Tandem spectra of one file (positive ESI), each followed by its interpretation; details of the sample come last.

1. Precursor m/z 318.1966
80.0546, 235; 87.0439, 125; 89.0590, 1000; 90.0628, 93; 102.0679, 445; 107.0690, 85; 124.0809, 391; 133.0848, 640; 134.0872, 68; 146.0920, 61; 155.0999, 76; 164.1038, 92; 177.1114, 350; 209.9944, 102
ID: By mass alone: 146.0920 C5H12N3O2+, 89.0590 C4H9O2+, 87.0439 C4H7O2+. No confident formula. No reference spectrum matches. It comes off at 1.6 min.

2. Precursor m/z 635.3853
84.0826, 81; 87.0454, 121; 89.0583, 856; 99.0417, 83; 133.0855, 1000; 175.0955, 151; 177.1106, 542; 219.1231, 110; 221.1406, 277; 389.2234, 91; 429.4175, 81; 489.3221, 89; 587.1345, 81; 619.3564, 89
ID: [M+H]+ of C28H58O15, probably HO-PEG14-OH, OCCOCCOCCOCCOCCOCCOCCOCCOCCOCCOCCOCCOCCOCCO. It comes off at 1.3 min.
Structure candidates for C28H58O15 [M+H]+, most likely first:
HO-PEG14-OH, OCCOCCOCCOCCOCCOCCOCCOCCOCCOCCOCCOCCOCCOCCO (85%)
not listed (15%)

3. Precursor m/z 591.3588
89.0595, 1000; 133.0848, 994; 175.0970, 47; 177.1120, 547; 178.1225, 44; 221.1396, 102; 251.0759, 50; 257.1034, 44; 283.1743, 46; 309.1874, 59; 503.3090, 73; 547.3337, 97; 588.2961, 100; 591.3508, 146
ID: Peaks explained: 251.0759 C9H15O8+, 177.1120 C8H17O4+, 133.0848 C6H13O3+, 89.0595 C4H9O2+. [M+H]+ of C26H54O14, probably HO-PEG13-OH, OCCOCCOCCOCCOCCOCCOCCOCCOCCOCCOCCOCCOCCO. It comes off at 1.0 min.
Structure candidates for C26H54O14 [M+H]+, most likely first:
HO-PEG13-OH, OCCOCCOCCOCCOCCOCCOCCOCCOCCOCCOCCOCCOCCO (89%)
not listed (11%)

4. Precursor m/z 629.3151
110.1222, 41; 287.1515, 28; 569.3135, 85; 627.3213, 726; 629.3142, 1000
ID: Best ion formula, uncertain: C26H54KO14+. This ion alone may not settle the call. It comes off at 1.2 min.

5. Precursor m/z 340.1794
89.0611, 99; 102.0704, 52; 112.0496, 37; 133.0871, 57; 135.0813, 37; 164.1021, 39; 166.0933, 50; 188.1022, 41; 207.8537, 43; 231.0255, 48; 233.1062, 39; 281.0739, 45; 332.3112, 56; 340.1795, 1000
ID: By mass alone: 112.0496 C4H6N3O+. No confident formula. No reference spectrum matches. It comes off at 1.4 min.

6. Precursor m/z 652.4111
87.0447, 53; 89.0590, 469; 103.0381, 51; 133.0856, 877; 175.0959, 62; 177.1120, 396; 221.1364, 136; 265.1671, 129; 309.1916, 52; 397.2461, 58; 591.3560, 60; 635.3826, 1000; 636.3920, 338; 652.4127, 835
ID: Mass differences fit NH3 to 635.3826. [M+NH4]+ of C28H58O15; probably HO-PEG14-OH, OCCOCCOCCOCCOCCOCCOCCOCCOCCOCCOCCOCCOCCOCCO or a near isomer. It comes off at 1.6 min.
Structure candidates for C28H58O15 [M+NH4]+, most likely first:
HO-PEG14-OH, OCCOCCOCCOCCOCCOCCOCCOCCOCCOCCOCCOCCOCCOCCO (40%)
not listed (60%)

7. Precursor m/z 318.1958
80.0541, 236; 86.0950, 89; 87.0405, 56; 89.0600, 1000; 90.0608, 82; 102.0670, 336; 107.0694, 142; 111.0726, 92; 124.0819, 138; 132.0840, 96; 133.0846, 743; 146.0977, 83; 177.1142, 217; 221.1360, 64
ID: By mass alone: 107.0694 C4H11O3+, 89.0600 C4H9O2+. No confident formula. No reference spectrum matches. It comes off at 1.6 min.

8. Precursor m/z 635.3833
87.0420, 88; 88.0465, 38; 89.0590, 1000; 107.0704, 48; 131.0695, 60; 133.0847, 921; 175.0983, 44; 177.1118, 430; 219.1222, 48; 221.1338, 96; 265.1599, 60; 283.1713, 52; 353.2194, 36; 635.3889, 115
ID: [M+H]+ of C28H58O15, probably HO-PEG14-OH, OCCOCCOCCOCCOCCOCCOCCOCCOCCOCCOCCOCCOCCOCCO. It comes off at 1.6 min.
Structure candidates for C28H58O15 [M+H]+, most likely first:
HO-PEG14-OH, OCCOCCOCCOCCOCCOCCOCCOCCOCCOCCOCCOCCOCCOCCO (80%)
not listed (20%)

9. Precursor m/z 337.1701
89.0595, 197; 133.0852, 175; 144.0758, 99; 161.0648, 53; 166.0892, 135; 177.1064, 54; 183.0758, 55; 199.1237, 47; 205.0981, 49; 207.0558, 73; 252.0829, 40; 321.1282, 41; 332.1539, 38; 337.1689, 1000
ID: By mass alone: 144.0758 C5H10N3O2+, 89.0595 C4H9O2+. No confident formula. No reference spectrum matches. It comes off at 1.5 min.

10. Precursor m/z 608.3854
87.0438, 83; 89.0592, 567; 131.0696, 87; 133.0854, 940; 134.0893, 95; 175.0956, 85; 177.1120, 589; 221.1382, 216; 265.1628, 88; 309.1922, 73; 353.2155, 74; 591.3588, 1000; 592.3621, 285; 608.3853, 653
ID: Mass differences fit NH3 to 591.3588. Fragments: 591.3588 C26H55O14+, 265.1628 C12H25O6+, 221.1382 C10H21O5+, 177.1120 C8H17O4+, 133.0854 C6H13O3+, 89.0592 C4H9O2+. [M+NH4]+ of C26H54O14, probably HO-PEG13-OH, OCCOCCOCCOCCOCCOCCOCCOCCOCCOCCOCCOCCOCCO. Likely class: Organooxygen compounds. It comes off at 1.2 min.
Structure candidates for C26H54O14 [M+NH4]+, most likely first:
HO-PEG13-OH, OCCOCCOCCOCCOCCOCCOCCOCCOCCOCCOCCOCCOCCO (86%)
not listed (14%)

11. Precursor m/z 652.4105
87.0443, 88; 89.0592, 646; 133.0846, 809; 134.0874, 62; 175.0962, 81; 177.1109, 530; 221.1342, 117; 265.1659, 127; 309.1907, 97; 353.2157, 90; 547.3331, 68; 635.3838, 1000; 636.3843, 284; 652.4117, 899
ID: Mass differences fit NH3 to 635.3838. [M+NH4]+ of C28H58O15, probably HO-PEG14-OH, OCCOCCOCCOCCOCCOCCOCCOCCOCCOCCOCCOCCOCCOCCO. It comes off at 1.6 min.
Structure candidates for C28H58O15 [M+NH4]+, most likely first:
HO-PEG14-OH, OCCOCCOCCOCCOCCOCCOCCOCCOCCOCCOCCOCCOCCOCCO (84%)
not listed (16%)

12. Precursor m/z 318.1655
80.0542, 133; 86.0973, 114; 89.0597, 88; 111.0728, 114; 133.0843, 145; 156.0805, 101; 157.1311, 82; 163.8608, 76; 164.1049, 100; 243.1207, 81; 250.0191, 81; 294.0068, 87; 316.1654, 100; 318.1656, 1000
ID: Best ion formula, uncertain: C13H24N3O6+. This spectrum alone may not be enough to confirm it. It comes off at 1.1 min.

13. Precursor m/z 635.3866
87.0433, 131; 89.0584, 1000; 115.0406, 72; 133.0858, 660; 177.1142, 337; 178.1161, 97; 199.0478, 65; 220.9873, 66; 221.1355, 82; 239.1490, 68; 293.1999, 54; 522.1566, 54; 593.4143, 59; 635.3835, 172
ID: [M+H]+ of C28H58O15, probably HO-PEG14-OH, OCCOCCOCCOCCOCCOCCOCCOCCOCCOCCOCCOCCOCCOCCO. Likely class: Organooxygen compounds. A better scan would help confirm this. It comes off at 1.3 min.
Structure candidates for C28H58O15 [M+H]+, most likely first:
HO-PEG14-OH, OCCOCCOCCOCCOCCOCCOCCOCCOCCOCCOCCOCCOCCOCCO (79%)
not listed (21%)

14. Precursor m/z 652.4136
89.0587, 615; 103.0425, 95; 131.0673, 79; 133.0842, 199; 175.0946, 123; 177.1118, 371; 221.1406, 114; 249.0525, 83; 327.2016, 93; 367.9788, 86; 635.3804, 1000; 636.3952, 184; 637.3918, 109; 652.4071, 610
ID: [M+NH4]+ of C28H58O15, probably HO-PEG14-OH, OCCOCCOCCOCCOCCOCCOCCOCCOCCOCCOCCOCCOCCOCCO. A better scan would help confirm this. It comes off at 1.4 min.
Structure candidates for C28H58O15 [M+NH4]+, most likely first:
HO-PEG14-OH, OCCOCCOCCOCCOCCOCCOCCOCCOCCOCCOCCOCCOCCOCCO (79%)
not listed (21%)

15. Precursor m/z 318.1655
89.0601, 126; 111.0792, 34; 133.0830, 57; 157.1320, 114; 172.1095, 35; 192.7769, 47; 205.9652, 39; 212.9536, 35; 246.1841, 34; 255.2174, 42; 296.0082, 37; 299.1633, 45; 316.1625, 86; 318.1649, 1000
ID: By mass alone: 89.0601 C4H9O2+. No confident formula. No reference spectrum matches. It comes off at 1.1 min.

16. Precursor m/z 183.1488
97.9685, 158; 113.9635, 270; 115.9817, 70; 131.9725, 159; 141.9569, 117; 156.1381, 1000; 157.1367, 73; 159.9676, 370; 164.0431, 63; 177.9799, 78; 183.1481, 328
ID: Mass differences fit HCN to 156.1381. Likely formula C10H18N2O ([M+H]+, ion C10H19N2O+). It comes off at 1.1 min.

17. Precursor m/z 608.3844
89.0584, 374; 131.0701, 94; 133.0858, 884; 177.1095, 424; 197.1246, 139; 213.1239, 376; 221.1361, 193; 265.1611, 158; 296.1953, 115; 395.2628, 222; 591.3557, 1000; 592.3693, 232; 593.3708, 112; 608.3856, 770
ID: Mass differences fit NH3 to 591.3557. [M+NH4]+ of C26H54O14, probably HO-PEG13-OH, OCCOCCOCCOCCOCCOCCOCCOCCOCCOCCOCCOCCOCCO. A better scan would help confirm this. It comes off at 1.0 min.
Structure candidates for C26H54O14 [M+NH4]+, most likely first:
HO-PEG13-OH, OCCOCCOCCOCCOCCOCCOCCOCCOCCOCCOCCOCCOCCO (79%)
not listed (21%)

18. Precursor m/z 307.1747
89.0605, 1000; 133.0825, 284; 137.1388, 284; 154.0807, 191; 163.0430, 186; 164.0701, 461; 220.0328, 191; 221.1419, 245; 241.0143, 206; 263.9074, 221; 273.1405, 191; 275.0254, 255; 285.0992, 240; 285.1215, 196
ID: No confident formula. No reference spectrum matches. It comes off at 1.2 min.

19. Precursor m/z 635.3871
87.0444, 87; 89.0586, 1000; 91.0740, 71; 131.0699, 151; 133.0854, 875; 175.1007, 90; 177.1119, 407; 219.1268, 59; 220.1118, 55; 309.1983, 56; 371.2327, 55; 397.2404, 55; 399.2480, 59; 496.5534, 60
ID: Tentatively HO-PEG14-OH, OCCOCCOCCOCCOCCOCCOCCOCCOCCOCCOCCOCCOCCOCCO (C28H58O15, [M+H]+). Likely class: Organooxygen compounds. A better scan would help confirm this. It comes off at 1.4 min.
Structure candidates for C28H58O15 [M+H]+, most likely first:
HO-PEG14-OH, OCCOCCOCCOCCOCCOCCOCCOCCOCCOCCOCCOCCOCCOCCO (56%)
not listed (44%)

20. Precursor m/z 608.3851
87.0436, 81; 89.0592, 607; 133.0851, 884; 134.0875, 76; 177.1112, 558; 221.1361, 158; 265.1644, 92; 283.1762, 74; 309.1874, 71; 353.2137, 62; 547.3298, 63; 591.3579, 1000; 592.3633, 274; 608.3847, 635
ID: Mass differences fit NH3 to 591.3579. Main product ions: 591.3579 C26H55O14+, 177.1112 C8H17O4+, 133.0851 C6H13O3+, 89.0592 C4H9O2+. [M+NH4]+ of C26H54O14, probably HO-PEG13-OH, OCCOCCOCCOCCOCCOCCOCCOCCOCCOCCOCCOCCOCCO. It comes off at 1.2 min.
Structure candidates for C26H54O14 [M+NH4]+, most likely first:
HO-PEG13-OH, OCCOCCOCCOCCOCCOCCOCCOCCOCCOCCOCCOCCOCCO (86%)
not listed (14%)

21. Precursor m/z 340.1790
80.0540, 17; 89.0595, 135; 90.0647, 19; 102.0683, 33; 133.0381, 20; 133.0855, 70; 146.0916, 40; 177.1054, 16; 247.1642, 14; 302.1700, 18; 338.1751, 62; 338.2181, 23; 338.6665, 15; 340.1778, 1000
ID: By mass alone: 146.0916 C5H12N3O2+, 133.0855 C6H13O3+, 89.0595 C4H9O2+. No confident formula. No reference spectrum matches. It comes off at 1.5 min.

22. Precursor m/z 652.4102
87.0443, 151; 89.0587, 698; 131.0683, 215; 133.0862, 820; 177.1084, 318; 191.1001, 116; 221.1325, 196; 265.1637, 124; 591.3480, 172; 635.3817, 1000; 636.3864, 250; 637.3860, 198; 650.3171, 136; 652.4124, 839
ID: Mass differences fit NH3 to 635.3817. [M+NH4]+ of C28H58O15, probably HO-PEG14-OH, OCCOCCOCCOCCOCCOCCOCCOCCOCCOCCOCCOCCOCCOCCO. A better scan would help confirm this. It comes off at 1.3 min.
Structure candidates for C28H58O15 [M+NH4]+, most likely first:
HO-PEG14-OH, OCCOCCOCCOCCOCCOCCOCCOCCOCCOCCOCCOCCOCCOCCO (79%)
not listed (21%)

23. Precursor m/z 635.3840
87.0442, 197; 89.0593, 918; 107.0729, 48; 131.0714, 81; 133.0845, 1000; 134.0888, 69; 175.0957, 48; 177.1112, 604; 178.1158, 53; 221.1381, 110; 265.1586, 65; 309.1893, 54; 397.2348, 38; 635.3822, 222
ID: [M+H]+ of C28H58O15, probably HO-PEG14-OH, OCCOCCOCCOCCOCCOCCOCCOCCOCCOCCOCCOCCOCCOCCO. It comes off at 1.6 min.
Structure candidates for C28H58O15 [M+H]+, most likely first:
HO-PEG14-OH, OCCOCCOCCOCCOCCOCCOCCOCCOCCOCCOCCOCCOCCOCCO (79%)
not listed (21%)

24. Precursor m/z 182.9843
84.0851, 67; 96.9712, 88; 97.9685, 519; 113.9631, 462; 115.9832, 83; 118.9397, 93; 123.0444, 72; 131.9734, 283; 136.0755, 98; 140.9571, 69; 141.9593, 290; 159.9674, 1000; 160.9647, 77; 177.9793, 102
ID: Reads as inorganic or metal-containing ion. It comes off at 1.0 min.

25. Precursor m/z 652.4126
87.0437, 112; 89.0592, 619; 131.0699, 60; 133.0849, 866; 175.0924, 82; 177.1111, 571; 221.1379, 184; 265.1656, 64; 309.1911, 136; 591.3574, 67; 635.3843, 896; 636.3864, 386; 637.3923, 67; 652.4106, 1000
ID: Mass differences fit NH3 to 635.3843. [M+NH4]+ of C28H58O15, probably HO-PEG14-OH, OCCOCCOCCOCCOCCOCCOCCOCCOCCOCCOCCOCCOCCOCCO. It comes off at 1.6 min.
Structure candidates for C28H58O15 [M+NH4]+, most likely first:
HO-PEG14-OH, OCCOCCOCCOCCOCCOCCOCCOCCOCCOCCOCCOCCOCCOCCO (84%)
not listed (16%)

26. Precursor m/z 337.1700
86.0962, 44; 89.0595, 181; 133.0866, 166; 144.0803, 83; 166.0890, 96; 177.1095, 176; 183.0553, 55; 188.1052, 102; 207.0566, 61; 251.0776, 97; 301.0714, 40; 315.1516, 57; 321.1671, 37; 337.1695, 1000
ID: By mass alone: 144.0803 C10H10N+, 89.0595 C4H9O2+, 86.0962 C5H12N+. No confident formula. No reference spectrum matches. It comes off at 1.4 min.

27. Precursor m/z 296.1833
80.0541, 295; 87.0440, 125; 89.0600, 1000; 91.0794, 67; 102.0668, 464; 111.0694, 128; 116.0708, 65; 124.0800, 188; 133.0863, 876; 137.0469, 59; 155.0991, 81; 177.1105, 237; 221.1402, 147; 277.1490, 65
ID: By mass alone: 116.0708 C5H10NO2+, 89.0600 C4H9O2+, 87.0440 C4H7O2+. No confident formula. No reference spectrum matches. It comes off at 1.2 min.

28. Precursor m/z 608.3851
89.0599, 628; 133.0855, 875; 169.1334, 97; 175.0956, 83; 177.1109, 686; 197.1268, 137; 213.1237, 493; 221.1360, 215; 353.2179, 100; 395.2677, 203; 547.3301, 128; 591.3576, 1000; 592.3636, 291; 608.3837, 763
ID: Mass differences fit NH3 to 591.3576. [M+NH4]+ of C26H54O14, probably HO-PEG13-OH, OCCOCCOCCOCCOCCOCCOCCOCCOCCOCCOCCOCCOCCO. It comes off at 1.0 min.
Structure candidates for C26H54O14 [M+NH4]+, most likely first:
HO-PEG13-OH, OCCOCCOCCOCCOCCOCCOCCOCCOCCOCCOCCOCCOCCO (83%)
not listed (17%)

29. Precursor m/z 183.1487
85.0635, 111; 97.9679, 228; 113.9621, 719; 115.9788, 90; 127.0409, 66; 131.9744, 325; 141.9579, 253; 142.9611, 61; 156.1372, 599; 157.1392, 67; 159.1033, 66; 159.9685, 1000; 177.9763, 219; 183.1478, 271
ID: Mass differences fit HCN to 156.1372. Likely formula C10H18N2O ([M+H]+, ion C10H19N2O+). Some main peaks are unassigned, so the spectrum may be mixed. It comes off at 1.6 min.

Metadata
Organism or sample type: Homo sapiens
Mass spectrometer: maXis
Study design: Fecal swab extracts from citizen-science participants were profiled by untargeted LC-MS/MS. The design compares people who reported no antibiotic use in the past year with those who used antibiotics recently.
Sample: material: feces (swab extract); method: RP C18 LC-MS/MS positive, maXis qTOF; extract: 90% ethanol
Title: AMG 500 antibiotics 09222016
Repository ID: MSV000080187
